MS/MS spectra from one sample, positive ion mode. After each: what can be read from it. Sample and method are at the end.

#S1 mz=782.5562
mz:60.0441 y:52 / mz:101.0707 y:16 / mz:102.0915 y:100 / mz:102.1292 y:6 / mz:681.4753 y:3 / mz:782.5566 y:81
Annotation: By mass alone: 102.0915 C5H12NO+, 101.0707 C4H9N2O+, 60.0441 C2H6NO+. Elutes at 7.2 min.

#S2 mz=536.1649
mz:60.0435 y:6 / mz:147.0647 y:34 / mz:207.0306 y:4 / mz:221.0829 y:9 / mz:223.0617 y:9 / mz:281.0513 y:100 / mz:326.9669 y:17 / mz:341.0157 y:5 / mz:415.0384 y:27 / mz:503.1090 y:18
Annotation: Likely siloxane background ion. Estimated probability 0.95. Elutes at 7.7 min.

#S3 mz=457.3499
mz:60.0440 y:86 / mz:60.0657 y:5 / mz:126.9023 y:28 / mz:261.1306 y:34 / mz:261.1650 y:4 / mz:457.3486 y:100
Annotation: The ion is C24H50NaO6+. This scan alone may not settle the call. Elutes at 7.5 min.

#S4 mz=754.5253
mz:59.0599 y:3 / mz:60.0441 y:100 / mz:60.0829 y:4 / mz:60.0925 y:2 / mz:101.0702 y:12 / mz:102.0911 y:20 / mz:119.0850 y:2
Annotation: By mass alone: 101.0702 C4H9N2O+, 60.0441 C2H6NO+. Elutes at 6.7 min.

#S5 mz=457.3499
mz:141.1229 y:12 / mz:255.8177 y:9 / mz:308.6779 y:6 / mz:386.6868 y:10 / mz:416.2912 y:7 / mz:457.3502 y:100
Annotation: Tentative composition C24H50NaO6+. This scan alone may not settle the call. Elutes at 6.9 min.

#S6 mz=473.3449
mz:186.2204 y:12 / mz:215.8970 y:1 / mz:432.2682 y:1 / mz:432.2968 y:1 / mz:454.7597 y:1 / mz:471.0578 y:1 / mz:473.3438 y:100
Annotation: Tentative composition C24H50NaO7+. This scan alone may not settle the call. Elutes at 7.3 min.

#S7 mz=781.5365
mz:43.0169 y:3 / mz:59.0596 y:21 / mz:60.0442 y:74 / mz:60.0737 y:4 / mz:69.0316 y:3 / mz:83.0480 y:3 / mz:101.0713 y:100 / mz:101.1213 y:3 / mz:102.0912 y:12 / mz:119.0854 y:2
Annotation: By mass alone: 102.0912 C5H12NO+, 101.0713 C4H9N2O+, 60.0442 C2H6NO+, 59.0596 C2H7N2+. Elutes at 7.2 min.

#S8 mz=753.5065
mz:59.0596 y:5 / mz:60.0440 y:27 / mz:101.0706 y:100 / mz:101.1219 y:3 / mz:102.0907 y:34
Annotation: Formula candidates: C44H69N2O8+, score 0.08. By mass alone: 101.0706 C4H9N2O+, 60.0440 C2H6NO+, 59.0596 C2H7N2+. Elutes at 6.7 min.

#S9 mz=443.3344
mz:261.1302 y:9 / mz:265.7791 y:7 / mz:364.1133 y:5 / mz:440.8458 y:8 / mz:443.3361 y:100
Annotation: Tentative composition C23H48NaO6+. This scan alone may not settle the call. Elutes at 8.5 min.

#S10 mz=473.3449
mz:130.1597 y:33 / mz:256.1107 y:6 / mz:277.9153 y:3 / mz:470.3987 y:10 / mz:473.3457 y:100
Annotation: Tentative composition C24H50NaO7+. This scan alone may not settle the call. Elutes at 8.3 min.

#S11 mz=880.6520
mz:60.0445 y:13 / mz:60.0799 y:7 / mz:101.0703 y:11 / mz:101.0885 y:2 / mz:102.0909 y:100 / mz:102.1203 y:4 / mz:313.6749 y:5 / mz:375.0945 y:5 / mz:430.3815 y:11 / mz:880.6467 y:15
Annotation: By mass alone: 101.0703 C4H9N2O+, 60.0799 C3H10N+, 60.0445 C2H6NO+. Elutes at 7.1 min.

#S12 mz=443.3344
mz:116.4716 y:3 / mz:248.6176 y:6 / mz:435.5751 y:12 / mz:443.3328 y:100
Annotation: Tentative composition C23H48NaO6+. This scan alone may not settle the call. Elutes at 7.5 min.

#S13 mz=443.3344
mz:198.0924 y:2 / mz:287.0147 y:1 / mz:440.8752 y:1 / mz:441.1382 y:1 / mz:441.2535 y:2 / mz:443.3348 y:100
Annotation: Tentative composition C23H48NaO6+. This scan alone may not settle the call. Elutes at 7.9 min.

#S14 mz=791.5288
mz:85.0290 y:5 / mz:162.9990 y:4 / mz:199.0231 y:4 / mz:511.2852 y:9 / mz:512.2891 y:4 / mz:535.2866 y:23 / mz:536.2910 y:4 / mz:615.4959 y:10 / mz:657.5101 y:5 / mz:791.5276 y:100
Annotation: Precursor loses C6H8O6 to 615.4959. By mass alone: 85.0290 C4H5O2+. Elutes at 7.4 min.

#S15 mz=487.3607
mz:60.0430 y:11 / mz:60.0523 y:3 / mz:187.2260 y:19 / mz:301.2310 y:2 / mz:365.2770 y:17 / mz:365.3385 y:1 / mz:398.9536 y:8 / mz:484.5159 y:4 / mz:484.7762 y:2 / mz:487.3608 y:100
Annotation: Tentative composition C25H52NaO7+. This scan alone may not settle the call. Elutes at 6.8 min.

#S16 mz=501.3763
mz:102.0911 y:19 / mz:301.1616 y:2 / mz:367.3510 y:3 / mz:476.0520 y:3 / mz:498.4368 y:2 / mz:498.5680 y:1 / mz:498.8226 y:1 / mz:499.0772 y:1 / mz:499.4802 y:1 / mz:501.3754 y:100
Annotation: Tentative composition C26H54NaO7+. This scan alone may not settle the call. Elutes at 7.4 min.

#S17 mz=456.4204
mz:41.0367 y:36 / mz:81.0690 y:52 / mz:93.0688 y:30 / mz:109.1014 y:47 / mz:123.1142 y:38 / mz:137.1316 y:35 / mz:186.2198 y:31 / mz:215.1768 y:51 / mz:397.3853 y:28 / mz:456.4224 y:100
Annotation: By mass alone: 137.1316 C10H17+, 109.1014 C8H13+, 93.0688 C7H9+, 81.0690 C6H9+. Elutes at 8.4 min.

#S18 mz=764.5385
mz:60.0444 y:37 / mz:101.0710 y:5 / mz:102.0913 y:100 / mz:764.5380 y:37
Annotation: By mass alone: 102.0913 C5H12NO+, 60.0444 C2H6NO+. Elutes at 8.8 min.

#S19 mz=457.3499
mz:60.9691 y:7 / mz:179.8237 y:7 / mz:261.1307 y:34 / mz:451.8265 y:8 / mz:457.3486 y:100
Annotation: Tentative composition C24H50NaO6+. Likely class: Organooxygen compounds. Estimated probability 0.54. Elutes at 7.9 min.
Ranked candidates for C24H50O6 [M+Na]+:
- 0.30 CCCCCCCCCCCCCCOCCOCCOCCOCCOCCO
- 0.70 not listed
Assigned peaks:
- 261.1307 = C10H22NaO6+ loss of C14H28
- 457.3486 = C24H50NaO6+ (precursor)

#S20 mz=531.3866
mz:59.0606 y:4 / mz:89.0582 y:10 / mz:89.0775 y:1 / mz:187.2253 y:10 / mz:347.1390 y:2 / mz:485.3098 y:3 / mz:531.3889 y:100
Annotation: Tentative composition C27H56NaO8+. Another ion of the same compound would help confirm this. Elutes at 8.0 min.

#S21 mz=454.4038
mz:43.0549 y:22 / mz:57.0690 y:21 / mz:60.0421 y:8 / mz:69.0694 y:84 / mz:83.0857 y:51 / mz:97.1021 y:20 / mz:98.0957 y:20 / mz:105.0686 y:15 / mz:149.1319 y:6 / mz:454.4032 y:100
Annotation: Tentative composition C31H52NO+. This scan alone may not settle the call. Estimated probability 0.86. Elutes at 8.1 min.
Assigned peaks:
- 43.0549 = C3H7+
- 57.0690 = C4H9+
- 69.0694 = C5H9+
- 83.0857 = C6H11+
- 98.0957 = C6H12N+
- 105.0686 = C8H9+
- 149.1319 = C11H17+
- 454.4032 = C31H52NO+ (precursor)

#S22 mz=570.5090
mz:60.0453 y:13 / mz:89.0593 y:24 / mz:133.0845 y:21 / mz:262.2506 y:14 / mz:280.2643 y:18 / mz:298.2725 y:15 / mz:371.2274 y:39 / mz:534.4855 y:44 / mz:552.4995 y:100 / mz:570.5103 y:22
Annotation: A weak lead: Cer 34:1;O4, C34H67NO5, [M+H]+. Estimated probability 0.62. Elutes at 6.8 min.
Assigned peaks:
- 280.2643 = C18H34NO+
- 298.2725 = C18H36NO2+
- 534.4855 = C34H64NO3+ loss of 2 H2O
- 552.4995 = C34H66NO4+ loss of H2O
- 570.5103 = C34H68NO5+ (precursor)

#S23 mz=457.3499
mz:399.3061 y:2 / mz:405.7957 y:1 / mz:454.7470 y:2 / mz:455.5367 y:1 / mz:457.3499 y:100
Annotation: Tentative composition C24H50NaO6+. This scan alone may not settle the call. Elutes at 8.5 min.

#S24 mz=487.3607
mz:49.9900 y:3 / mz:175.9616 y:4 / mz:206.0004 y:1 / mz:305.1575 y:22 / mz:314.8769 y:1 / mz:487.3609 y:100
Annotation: Ion C25H52NaO7+, likely [M+Na]+ of C25H52O7; structure open. Estimated probability 0.80. Elutes at 7.5 min.
Ranked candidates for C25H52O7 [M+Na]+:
- 0.47 CCCCCCCCCCCCCOCCOCCOCCOCCOCCOCCO
- 0.04 CC(C)CCCCCCCCCCOCCOCCOCCOCCOCCOCCO
- 0.49 not listed
Assigned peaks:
- 305.1575 = C12H26NaO7+ loss of C13H26
- 487.3609 = C25H52NaO7+ (precursor)

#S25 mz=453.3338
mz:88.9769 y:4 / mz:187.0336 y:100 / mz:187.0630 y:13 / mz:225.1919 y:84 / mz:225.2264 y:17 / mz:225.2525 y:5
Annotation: Tentative composition C23H50O6P+. This scan alone may not settle the call. Much of the strong signal is not assigned to this ion. Elutes at 7.1 min.

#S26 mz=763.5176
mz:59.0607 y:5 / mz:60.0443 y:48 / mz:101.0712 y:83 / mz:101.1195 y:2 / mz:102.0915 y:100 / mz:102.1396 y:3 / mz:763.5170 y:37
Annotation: By mass alone: 102.0915 C5H12NO+, 101.0712 C4H9N2O+, 60.0443 C2H6NO+. Elutes at 8.7 min.

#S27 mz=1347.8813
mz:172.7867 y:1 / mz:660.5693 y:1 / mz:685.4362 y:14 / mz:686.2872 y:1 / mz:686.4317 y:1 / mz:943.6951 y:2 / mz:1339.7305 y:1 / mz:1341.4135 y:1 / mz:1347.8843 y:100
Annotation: The ion is C84H126NaO8P2+. Another ion of the same compound would help confirm this. Elutes at 8.7 min.

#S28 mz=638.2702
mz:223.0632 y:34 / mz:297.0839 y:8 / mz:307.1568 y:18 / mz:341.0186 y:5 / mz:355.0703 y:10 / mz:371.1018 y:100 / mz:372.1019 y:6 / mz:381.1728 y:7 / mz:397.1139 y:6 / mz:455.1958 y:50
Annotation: Likely siloxane background ion. Estimated probability 0.95. Elutes at 6.7 min.

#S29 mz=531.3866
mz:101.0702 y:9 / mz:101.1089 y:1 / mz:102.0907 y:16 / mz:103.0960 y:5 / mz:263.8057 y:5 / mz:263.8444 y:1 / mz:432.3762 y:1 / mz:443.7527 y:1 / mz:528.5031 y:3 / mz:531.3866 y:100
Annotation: Tentative composition C27H56NaO8+. Another ion of the same compound would help confirm this. Elutes at 7.3 min.

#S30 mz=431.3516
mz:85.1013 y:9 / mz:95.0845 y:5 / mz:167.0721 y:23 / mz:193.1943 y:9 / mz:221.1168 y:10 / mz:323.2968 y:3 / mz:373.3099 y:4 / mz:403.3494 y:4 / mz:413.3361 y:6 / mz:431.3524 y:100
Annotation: Tentative composition C28H47O3+. This scan alone may not settle the call. Estimated probability 0.79. Elutes at 7.0 min.
Assigned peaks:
- 85.1013 = C6H13+
- 95.0845 = C7H11+
- 193.1943 = C14H25+
- 221.1168 = C13H17O3+
- 373.3099 = C25H41O2+ loss of C3H6O
- 431.3524 = C28H47O3+ (precursor)

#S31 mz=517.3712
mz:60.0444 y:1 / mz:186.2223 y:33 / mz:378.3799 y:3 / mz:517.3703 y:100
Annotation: Tentative composition C26H54NaO8+. This scan alone may not settle the call. Elutes at 7.4 min.

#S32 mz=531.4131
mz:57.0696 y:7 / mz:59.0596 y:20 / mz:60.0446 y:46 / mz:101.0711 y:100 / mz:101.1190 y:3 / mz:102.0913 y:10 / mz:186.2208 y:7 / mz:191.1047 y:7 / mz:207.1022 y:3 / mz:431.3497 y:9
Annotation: By mass alone: 102.0913 C5H12NO+, 101.0711 C4H9N2O+, 60.0446 C2H6NO+, 59.0596 C2H7N2+, 57.0696 C4H9+. Elutes at 7.1 min.

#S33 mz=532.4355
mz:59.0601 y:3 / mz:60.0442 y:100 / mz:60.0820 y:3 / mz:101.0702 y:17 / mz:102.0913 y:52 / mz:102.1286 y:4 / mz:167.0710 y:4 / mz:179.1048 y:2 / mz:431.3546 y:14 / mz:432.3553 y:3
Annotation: By mass alone: 102.0913 C5H12NO+, 101.0702 C4H9N2O+, 60.0442 C2H6NO+. Elutes at 7.0 min.

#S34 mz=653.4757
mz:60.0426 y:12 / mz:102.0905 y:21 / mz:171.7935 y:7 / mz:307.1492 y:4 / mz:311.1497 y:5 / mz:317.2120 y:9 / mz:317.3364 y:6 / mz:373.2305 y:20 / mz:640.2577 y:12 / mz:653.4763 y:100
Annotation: Tentative composition C39H66NaO6+. This scan alone may not settle the call. Elutes at 6.9 min.

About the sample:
Source: Thapsia garganica
Preparation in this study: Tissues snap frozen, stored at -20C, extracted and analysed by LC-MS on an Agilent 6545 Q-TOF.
Project: Thapsia Chemical Defense
